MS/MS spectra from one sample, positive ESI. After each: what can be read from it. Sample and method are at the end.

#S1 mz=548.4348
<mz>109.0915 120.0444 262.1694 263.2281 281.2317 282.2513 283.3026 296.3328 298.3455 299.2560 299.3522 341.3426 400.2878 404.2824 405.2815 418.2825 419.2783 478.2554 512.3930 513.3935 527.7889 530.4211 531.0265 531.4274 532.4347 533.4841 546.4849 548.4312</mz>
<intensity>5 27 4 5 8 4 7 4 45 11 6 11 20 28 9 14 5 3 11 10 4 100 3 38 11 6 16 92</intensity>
<label>"" "C7H6NO+" "" "" "" "" "" "C20H42N+" "C20H44N+" "" "" "C22H45O2+" "" "C24H38NO4+" "" "" "C25H39O5+" "" "" "C33H53O4+ (loss of H2O + NH3)" "" "C33H56NO4+ (loss of H2O)" "" "" "" "" "" "C33H58NO5+ (precursor)"</label>
Annotation: Best ion formula, uncertain: C33H58NO5+. tR 34.5 min.

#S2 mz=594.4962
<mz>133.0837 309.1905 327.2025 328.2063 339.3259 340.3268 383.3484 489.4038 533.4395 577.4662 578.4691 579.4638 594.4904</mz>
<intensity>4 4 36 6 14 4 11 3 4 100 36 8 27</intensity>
<label>"" "" "C14H31O8+" "" "" "" "" "" "C30H61O7+ (loss of C2H7NO)" "C32H65O8+ (loss of NH3)" "" "" "C32H68NO8+ (precursor)"</label>
Annotation: Tentatively CCCCCCCCC=CCCCCCCCCOCCOCCOCCOCCOCCOCCOCCO or a related isomer (C32H64O8, [M+NH4]+). tR 33.2 min.
Candidates for C32H64O8 [M+NH4]+, with the chance of each: CCCCCCCCC=CCCCCCCCCOCCOCCOCCOCCOCCOCCOCCO (0.56); other (0.44)

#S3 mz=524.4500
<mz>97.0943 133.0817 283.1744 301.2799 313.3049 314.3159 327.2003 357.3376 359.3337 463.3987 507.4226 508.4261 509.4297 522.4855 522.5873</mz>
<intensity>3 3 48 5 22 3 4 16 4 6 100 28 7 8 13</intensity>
<label>"" "" "C12H27O7+" "" "" "" "" "" "" "C26H55O6+ (loss of C2H7NO)" "C28H59O7+ (loss of NH3)" "" "" "" ""</label>
Annotation: Tentatively CCCCCCCCCCCCCCCCOCCOCCOCCOCCOCCOCCO or a related isomer (C28H58O7, [M+NH4]+). Class: Organooxygen compounds. tR 33.1 min.
Candidates for C28H58O7 [M+NH4]+, with the chance of each: CCCCCCCCCCCCCCCCOCCOCCOCCOCCOCCOCCO (0.51); other (0.49)

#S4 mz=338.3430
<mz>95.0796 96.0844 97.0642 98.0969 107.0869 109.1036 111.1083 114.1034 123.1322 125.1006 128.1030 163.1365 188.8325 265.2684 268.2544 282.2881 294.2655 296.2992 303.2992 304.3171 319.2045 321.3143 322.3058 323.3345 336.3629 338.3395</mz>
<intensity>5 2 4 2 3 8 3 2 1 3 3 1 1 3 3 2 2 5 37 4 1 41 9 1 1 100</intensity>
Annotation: Best ion formula, uncertain: C22H44NO+. tR 34.2 min.

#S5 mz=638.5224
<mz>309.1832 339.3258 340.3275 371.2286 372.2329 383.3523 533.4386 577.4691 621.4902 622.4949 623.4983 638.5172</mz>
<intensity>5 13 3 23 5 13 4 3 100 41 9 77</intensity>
<label>"" "C22H43O2+" "" "C16H35O9+" "" "" "" "" "C34H69O9+ (loss of NH3)" "" "" "C34H72NO9+ (precursor)"</label>
Annotation: Ion C34H72NO9+, likely [M+NH4]+ of C34H68O9; structure open. tR 33.1 min.
Candidates for C34H68O9 [M+NH4]+, with the chance of each: CCCCCCCCC=CCCCCCCCCOCCOCCOCCOCCOCCOCCOCCOCCO (0.40); other (0.60)

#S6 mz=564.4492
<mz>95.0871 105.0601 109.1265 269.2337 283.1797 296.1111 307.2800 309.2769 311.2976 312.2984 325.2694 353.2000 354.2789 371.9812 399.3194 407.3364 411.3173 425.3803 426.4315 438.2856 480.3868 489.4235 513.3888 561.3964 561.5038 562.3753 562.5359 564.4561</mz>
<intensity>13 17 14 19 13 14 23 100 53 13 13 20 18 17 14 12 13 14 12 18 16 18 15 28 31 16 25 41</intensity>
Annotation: Best ion formula, uncertain: C30H62NO8+. tR 33.2 min.

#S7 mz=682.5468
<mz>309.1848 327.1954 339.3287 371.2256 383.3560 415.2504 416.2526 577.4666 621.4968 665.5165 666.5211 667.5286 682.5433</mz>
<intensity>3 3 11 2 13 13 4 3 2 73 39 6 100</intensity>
<label>"C21H25O2+" "C21H27O3+" "C22H43O2+" "" "" "" "" "" "" "C36H73O10+ (loss of NH3)" "C35H72NO10+ (loss of CH4)" "" "C36H76NO10+ (precursor)"</label>
Annotation: Best ion formula, uncertain: C36H76NO10+. tR 33.0 min.

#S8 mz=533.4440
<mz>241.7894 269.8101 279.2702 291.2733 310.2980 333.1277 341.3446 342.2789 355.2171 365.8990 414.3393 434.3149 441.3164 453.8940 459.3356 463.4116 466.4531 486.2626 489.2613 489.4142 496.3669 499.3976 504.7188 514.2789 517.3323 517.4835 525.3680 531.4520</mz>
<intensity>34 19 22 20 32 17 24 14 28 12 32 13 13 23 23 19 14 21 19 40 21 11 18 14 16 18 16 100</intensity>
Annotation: Best ion formula, uncertain: C30H61O7+. Another ion of the same compound would help confirm this. Much of the strong signal is not assigned to this ion. tR 33.3 min.

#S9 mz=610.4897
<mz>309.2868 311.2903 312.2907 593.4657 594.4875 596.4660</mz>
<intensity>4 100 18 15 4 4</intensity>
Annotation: Ion formula C32H68NO9+; adduct and structure open. This scan alone may not settle the call. Much of the strong signal is not assigned to this ion. tR 33.5 min.

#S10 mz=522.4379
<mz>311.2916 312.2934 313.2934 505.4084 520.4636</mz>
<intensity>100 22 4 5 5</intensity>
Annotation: Ion formula C28H60NO7+; adduct and structure open. Much of the strong signal is not assigned to this ion. tR 33.6 min.

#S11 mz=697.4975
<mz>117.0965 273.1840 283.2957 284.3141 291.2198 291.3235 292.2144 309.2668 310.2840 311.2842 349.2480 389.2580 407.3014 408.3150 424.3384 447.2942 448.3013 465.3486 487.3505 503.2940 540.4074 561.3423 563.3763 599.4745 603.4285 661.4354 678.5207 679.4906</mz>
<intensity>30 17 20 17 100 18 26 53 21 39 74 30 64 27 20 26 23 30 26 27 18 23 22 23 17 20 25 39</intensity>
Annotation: Ranked ion formulas (unconfirmed): C45H65N2O4+ (78% of fragment height). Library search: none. tR 34.1 min.

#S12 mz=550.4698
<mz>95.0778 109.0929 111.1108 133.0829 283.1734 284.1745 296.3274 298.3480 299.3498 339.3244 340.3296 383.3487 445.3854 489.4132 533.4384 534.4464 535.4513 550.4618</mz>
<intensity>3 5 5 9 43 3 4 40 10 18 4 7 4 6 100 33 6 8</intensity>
<label>"" "" "" "" "C12H27O7+" "" "" "C20H44N+" "" "" "" "" "" "C28H57O6+ (loss of C2H7NO)" "C30H61O7+ (loss of NH3)" "" "" ""</label>
Annotation: Best ion formula, uncertain: C30H64NO7+. This scan alone may not settle the call. tR 33.2 min.

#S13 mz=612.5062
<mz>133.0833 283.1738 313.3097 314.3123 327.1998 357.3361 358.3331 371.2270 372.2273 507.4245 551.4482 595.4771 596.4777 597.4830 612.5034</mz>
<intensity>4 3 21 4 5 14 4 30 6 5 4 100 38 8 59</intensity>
<label>"" "" "C20H41O2+" "" "C14H31O8+" "" "" "C16H35O9+" "" "C28H59O7+" "C30H63O8+ (loss of C2H7NO)" "C32H67O9+ (loss of NH3)" "" "" "C32H70NO9+ (precursor)"</label>
Annotation: Best ion formula, uncertain: C32H70NO9+. Class: Organooxygen compounds. tR 33.0 min.

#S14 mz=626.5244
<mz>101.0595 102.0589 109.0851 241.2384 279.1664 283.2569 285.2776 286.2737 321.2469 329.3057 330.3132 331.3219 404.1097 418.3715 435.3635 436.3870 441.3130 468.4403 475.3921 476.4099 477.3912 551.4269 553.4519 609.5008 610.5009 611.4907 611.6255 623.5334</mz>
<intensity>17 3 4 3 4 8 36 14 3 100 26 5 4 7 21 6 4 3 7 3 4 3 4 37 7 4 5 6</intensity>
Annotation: Ranked ion formulas (unconfirmed): C39H68N3O3+ (79% of fragment height). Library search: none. tR 33.2 min.

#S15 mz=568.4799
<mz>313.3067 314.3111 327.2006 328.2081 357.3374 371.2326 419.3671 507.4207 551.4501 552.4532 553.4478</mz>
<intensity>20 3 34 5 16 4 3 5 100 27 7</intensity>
<label>"" "" "C14H31O8+" "" "" "" "" "" "C30H63O8+ (loss of NH3)" "" ""</label>
Annotation: Tentatively CCCCCCCCCCCCCCCCOCCOCCOCCOCCOCCOCCOCCO or a related isomer (C30H62O8, [M+NH4]+). Class: Organooxygen compounds. tR 33.0 min.
Candidates for C30H62O8 [M+NH4]+, with the chance of each: CCCCCCCCCCCCCCCCOCCOCCOCCOCCOCCOCCOCCO (0.52); CCCCCCCCC(CCCCCC)COCCOCCOCCOCCOCCOCCOCCO (0.04); other (0.44)

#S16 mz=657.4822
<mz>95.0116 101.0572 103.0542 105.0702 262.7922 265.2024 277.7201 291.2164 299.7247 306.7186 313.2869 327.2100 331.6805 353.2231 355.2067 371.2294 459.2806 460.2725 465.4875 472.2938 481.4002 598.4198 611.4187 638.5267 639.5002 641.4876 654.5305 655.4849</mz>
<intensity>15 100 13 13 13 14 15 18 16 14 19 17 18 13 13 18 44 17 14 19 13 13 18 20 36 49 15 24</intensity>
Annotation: Fragments with one fitting formula: 105.0702 C8H9+, 103.0542 C8H7+. Formula: undetermined. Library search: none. tR 33.8 min.

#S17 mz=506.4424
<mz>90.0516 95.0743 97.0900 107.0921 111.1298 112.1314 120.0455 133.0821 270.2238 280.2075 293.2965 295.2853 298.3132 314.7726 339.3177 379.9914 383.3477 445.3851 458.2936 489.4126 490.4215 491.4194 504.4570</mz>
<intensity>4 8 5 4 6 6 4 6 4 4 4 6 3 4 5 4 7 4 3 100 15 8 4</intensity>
<label>"" "" "" "" "" "" "" "" "" "" "" "" "" "" "" "" "" "" "" "C28H57O6+ (loss of NH3)" "" "" ""</label>
Annotation: Ion C28H60NO6+, likely [M+NH4]+ of C28H56O6; structure open. This scan alone may not settle the call. tR 33.3 min.
Candidates for C28H56O6 [M+NH4]+, with the chance of each: CCCCCCCCC=CCCCCCCCCOCCOCCOCCOCCOCCO (0.41); other (0.59)

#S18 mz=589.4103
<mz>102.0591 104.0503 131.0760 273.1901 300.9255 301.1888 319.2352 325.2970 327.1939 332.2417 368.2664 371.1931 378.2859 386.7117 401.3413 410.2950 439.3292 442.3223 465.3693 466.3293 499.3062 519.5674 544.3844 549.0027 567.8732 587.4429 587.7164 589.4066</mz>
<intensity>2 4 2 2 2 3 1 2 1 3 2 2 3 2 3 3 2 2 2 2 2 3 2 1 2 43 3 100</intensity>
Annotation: Ion formula C30H62KO8+; adduct and structure open. Another ion of the same compound would help confirm this. tR 33.1 min.

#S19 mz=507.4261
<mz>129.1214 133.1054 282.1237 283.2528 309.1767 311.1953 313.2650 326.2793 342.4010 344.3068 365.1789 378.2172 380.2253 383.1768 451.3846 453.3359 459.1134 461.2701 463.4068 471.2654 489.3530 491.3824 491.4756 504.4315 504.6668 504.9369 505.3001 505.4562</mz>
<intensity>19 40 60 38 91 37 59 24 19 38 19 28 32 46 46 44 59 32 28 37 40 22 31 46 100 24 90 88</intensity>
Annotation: Best ion formula, uncertain: C28H59O7+. Another ion of the same compound would help confirm this. Much of the strong signal is not assigned to this ion. tR 33.1 min.

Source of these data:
Species: Bacillus velezensis
Mass spectrometer: micrOTOF-Q II
Preparation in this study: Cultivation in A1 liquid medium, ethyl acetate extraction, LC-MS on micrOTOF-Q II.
Material: culture extract
Medium: A1 liquid medium
Extract: ethyl acetate
Study: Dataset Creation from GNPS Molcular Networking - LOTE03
Keywords: Marine, Bacteria
